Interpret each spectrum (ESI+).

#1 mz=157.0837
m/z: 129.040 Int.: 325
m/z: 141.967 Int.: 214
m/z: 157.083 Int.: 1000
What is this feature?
Best ion formula, uncertain: C6H14NaO3+. A better scan would help confirm this. It comes off at 58 s.

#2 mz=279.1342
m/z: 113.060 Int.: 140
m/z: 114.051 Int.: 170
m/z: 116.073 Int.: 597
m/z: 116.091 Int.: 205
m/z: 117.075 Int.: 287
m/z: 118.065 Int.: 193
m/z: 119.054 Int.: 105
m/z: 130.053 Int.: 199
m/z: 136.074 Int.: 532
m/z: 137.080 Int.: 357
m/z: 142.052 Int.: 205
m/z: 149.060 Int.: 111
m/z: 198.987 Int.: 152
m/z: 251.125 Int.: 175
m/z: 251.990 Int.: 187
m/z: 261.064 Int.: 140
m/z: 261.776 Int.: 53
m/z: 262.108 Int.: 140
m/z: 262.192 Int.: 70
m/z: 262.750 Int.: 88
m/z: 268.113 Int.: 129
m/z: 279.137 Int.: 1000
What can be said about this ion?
[M+H]+ of C14H18N2O4; probably tyrosyl-proline, NC(Cc1ccc(O)cc1)C(=O)N1CCCC1C(=O)O or a near isomer. Likely class: Carboxylic acids and derivatives. It comes off at 62 s.
Assigned peaks: 113.060: C6H9O2+ | 116.073: C5H10NO2+ | 118.065: C8H8N+ | 136.074: C8H10NO+ | 137.080: C5H13O4+ | 149.060: C9H9O2+ | 262.108: C14H16NO4+ (loss of NH3) | 279.137: precursor
Candidates for C14H18N2O4 [M+H]+, with the chance of each: tyrosyl-proline, NC(Cc1ccc(O)cc1)C(=O)N1CCCC1C(=O)O, p=0.36 | NC(Cc1ccc(O)cc1)C(=O)N1CCC(C(=O)O)C1, p=0.10 | other, p=0.54

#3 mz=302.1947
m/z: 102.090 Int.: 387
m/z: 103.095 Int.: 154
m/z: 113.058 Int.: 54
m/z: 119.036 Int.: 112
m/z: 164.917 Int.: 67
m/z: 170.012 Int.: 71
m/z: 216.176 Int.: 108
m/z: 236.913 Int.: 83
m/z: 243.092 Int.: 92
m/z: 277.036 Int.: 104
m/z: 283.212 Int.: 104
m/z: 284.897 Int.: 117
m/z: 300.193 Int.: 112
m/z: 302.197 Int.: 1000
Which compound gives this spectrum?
Best ion formula, uncertain: C15H28NO5+. A better scan would help confirm this. It comes off at 68 s.

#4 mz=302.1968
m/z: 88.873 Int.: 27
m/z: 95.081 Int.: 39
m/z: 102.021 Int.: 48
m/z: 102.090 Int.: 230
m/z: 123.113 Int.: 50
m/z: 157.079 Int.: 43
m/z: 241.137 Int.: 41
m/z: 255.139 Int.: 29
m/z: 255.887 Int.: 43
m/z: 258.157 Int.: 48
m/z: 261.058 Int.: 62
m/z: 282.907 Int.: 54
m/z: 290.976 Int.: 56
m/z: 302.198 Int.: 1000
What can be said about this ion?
Best ion formula, uncertain: C15H28NO5+. A better scan would help confirm this. It comes off at 69 s.

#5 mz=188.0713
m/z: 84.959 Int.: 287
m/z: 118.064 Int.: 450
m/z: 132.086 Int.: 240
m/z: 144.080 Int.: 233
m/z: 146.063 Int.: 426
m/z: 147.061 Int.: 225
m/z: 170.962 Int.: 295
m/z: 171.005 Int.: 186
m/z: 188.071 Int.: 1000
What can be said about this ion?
Ion formula C11H10NO2+; adduct and structure open. It comes off at 70 s.

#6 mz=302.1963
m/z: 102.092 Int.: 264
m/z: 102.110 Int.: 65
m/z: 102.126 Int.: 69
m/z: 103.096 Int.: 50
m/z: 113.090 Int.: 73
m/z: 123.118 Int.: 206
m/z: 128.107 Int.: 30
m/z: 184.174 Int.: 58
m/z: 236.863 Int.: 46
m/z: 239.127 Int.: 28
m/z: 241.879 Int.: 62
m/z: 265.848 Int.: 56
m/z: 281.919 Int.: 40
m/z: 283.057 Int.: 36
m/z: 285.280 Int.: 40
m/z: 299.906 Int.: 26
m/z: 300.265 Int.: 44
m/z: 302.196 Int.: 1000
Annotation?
Best ion formula, uncertain: C15H28NO5+. It comes off at 72 s.

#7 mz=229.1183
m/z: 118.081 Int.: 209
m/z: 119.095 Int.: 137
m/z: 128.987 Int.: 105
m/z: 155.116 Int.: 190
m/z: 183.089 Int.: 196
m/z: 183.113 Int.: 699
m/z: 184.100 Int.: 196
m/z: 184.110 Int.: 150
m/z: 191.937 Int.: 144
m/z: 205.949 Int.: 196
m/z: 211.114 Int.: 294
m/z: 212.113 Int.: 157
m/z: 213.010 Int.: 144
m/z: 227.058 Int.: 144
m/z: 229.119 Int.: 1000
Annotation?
Ion formula C10H17N2O4+; adduct and structure open. A better scan would help confirm this. It comes off at 80 s.

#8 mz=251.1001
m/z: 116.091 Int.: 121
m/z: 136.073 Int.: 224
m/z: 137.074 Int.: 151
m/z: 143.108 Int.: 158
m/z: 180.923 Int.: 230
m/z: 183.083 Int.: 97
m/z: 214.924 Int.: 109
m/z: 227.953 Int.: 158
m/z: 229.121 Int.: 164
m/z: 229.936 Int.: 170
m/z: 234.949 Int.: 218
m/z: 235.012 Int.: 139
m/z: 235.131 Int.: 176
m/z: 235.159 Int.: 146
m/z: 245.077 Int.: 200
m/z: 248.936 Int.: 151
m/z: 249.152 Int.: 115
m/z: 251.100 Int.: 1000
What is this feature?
Ion formula C10H16N2NaO4+; adduct and structure open. Another ion of the same compound would help confirm this. Much of the strong signal is not assigned to this ion. It comes off at 81 s.

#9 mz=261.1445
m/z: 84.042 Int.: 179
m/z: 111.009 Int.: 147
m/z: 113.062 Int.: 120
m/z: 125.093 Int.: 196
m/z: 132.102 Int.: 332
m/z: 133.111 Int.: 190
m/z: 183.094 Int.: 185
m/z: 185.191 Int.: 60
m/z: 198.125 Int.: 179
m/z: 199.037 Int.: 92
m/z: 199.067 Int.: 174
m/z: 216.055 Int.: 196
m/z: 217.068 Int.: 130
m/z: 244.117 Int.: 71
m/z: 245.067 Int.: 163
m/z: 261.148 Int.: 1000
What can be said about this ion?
Ion formula C11H21N2O5+; adduct and structure open. A better scan would help confirm this. It comes off at 82 s.

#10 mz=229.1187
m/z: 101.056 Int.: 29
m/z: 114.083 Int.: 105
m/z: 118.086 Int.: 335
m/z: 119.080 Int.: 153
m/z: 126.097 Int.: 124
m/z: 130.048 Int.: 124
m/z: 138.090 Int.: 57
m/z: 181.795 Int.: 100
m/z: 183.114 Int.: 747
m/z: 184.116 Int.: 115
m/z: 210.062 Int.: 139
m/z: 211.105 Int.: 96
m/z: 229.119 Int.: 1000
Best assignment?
Ion C10H17N2O4+, likely [M+H]+ of C10H16N2O4; structure open. Likely class: Carboxylic acids and derivatives. A better scan would help confirm this. It comes off at 83 s.
Assigned peaks: 118.086: C5H12NO2+ | 119.080: C4H11N2O2+ | 138.090: C8H12NO+ (loss of C2H5NO3) | 183.114: C9H15N2O2+ (loss of CH2O2) | 229.119: precursor
Candidates for C10H16N2O4 [M+H]+, with the chance of each: Pyroglutamylvaline, CC(C)C(NC(=O)C1CCC(=O)N1)C(=O)O, p=0.24 | other, p=0.76

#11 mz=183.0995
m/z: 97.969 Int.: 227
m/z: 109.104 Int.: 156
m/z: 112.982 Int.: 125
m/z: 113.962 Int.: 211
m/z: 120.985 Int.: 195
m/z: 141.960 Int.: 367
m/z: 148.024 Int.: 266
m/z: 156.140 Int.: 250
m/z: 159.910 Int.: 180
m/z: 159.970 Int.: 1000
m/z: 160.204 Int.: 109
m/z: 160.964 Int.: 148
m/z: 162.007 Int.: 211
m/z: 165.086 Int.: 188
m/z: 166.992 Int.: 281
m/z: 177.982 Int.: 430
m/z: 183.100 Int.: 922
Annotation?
Best ion formula, uncertain: C10H15O3+. A better scan would help confirm this. Much of the strong signal is not assigned to this ion. It comes off at 95 s.

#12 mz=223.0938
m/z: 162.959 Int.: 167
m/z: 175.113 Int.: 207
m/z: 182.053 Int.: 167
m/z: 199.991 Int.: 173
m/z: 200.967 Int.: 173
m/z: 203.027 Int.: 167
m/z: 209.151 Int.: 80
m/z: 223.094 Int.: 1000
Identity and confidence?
Ion formula C10H16NaO4+; adduct and structure open. A better scan would help confirm this. It comes off at 116 s.

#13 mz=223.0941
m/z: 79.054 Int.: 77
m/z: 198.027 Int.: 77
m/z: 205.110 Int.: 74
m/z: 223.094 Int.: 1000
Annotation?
Best ion formula, uncertain: C10H16NaO4+. It comes off at 117 s.

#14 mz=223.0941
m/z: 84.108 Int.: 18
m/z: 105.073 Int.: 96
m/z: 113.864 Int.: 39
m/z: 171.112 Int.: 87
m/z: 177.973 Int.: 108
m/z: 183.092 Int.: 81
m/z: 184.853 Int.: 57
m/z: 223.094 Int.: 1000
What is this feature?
Best ion formula, uncertain: C10H16NaO4+. A better scan would help confirm this. It comes off at 118 s.

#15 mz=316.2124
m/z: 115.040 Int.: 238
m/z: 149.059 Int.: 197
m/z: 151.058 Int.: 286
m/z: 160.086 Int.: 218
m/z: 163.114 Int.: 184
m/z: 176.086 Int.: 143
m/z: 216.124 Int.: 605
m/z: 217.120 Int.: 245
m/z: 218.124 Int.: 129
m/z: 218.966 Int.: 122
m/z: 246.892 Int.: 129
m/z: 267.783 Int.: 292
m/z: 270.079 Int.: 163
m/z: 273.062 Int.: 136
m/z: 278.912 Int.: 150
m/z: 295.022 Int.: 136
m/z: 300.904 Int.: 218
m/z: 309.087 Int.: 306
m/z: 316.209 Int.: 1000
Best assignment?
Best ion formula, uncertain: C16H30NO5+. A better scan would help confirm this. It comes off at 120 s.

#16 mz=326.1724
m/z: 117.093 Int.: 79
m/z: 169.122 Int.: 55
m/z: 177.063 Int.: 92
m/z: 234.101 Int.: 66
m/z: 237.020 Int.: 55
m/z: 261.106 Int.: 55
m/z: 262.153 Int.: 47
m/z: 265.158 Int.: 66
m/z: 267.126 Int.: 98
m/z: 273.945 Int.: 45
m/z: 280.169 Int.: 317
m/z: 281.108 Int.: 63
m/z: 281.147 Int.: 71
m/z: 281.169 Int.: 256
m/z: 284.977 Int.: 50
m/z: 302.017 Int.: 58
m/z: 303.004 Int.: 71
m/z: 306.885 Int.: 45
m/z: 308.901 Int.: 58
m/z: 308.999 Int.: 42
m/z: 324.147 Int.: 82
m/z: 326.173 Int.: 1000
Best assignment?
Best ion formula, uncertain: C15H24N3O5+. A better scan would help confirm this. It comes off at 127 s.

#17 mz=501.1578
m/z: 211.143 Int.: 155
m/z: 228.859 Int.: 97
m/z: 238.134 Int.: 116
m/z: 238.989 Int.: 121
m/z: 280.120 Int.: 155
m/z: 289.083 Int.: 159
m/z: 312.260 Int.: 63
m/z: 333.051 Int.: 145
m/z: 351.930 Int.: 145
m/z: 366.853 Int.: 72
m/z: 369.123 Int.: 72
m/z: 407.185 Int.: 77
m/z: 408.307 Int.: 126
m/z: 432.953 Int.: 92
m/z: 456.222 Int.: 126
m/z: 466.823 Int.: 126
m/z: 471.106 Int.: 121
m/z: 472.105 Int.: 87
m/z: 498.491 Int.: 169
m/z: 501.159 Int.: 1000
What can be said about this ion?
Best ion formula, uncertain: C20H30NaO13+. Another ion of the same compound would help confirm this. It comes off at 133 s.

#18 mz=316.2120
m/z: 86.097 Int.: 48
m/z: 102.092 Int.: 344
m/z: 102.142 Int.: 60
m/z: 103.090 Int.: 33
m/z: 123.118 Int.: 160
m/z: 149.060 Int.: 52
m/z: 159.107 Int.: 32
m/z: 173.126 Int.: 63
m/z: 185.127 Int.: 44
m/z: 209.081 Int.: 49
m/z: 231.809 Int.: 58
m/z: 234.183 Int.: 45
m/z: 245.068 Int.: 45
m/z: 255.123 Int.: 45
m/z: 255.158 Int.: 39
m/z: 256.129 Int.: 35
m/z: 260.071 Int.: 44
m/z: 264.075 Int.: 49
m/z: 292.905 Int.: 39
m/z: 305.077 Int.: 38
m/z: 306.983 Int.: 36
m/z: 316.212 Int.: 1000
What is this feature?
Ion C16H30NO5+, likely [M+H]+ of C16H29NO5; structure open. A better scan would help confirm this. It comes off at 134 s.
Assigned peaks: 86.097: C5H12N+ | 102.092: C5H12NO+ | 123.118: C9H15+ | 149.060: C9H9O2+ | 255.158: C14H23O4+ (loss of C2H7NO) | 316.212: precursor
Candidates for C16H29NO5 [M+H]+, with the chance of each: COC(=O)CCC(=O)OCCN1C(C)(C)CC(O)CC1(C)C, p=0.09 | CC1(C)CC(OC(=O)CCCC(=O)O)CC(C)(C)N1CCO (in silico), p=0.03 | other, p=0.88

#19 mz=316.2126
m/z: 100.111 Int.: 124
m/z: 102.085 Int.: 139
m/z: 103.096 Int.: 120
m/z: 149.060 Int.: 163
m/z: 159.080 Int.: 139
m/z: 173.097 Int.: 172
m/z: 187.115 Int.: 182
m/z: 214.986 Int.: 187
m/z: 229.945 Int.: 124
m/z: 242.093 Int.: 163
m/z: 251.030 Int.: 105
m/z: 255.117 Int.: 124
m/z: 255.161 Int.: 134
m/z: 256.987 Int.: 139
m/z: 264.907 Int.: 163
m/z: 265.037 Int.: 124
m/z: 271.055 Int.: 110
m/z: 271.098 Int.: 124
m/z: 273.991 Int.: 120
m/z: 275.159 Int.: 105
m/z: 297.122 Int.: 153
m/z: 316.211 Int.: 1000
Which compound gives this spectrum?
Best ion formula, uncertain: C16H30NO5+. A better scan would help confirm this. Much of the strong signal is not assigned to this ion. It comes off at 135 s.

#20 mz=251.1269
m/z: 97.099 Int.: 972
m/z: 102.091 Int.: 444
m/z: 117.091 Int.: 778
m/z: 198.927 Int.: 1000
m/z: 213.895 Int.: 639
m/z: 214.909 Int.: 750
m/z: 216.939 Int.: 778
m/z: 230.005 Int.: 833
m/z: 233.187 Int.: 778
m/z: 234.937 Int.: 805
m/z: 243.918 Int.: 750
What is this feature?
Best ion formula, uncertain: C12H20NaO4+. A better scan would help confirm this. Much of the strong signal is not assigned to this ion. It comes off at 140 s.

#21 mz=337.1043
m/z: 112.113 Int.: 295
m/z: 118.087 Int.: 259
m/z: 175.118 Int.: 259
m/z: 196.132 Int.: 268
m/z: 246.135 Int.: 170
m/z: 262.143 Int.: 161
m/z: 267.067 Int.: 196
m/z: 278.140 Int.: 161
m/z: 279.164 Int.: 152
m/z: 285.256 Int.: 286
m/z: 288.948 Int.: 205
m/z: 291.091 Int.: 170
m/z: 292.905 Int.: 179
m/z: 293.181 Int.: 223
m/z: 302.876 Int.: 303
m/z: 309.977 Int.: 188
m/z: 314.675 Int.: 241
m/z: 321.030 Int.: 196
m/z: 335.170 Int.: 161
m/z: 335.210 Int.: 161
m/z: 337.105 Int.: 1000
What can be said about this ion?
Best ion formula, uncertain: C18H18NaO5+. Another ion of the same compound would help confirm this. Much of the strong signal is not assigned to this ion. It comes off at 154 s.

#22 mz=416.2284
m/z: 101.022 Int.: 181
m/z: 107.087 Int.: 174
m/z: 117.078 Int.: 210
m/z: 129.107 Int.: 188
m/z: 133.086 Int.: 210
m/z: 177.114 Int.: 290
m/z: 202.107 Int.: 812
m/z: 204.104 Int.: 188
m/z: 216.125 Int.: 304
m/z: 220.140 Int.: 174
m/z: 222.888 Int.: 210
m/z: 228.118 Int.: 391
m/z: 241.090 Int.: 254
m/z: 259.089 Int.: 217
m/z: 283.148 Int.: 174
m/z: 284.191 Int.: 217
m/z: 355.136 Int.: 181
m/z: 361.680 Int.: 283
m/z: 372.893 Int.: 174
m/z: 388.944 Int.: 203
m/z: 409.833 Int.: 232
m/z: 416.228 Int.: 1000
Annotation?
Ion formula C20H34NO8+; adduct and structure open. A better scan would help confirm this. It comes off at 156 s.

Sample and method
Organism: Homo sapiens
Mass spectrometer: maXis
Sample: time: Week 7; material: skin swab, upper back; clinical group: healthy; method: reverse phase C18, positive ESI, Maxis Impact II
Title: Lululemon clothes study
Keywords: clothes, beauty
Repository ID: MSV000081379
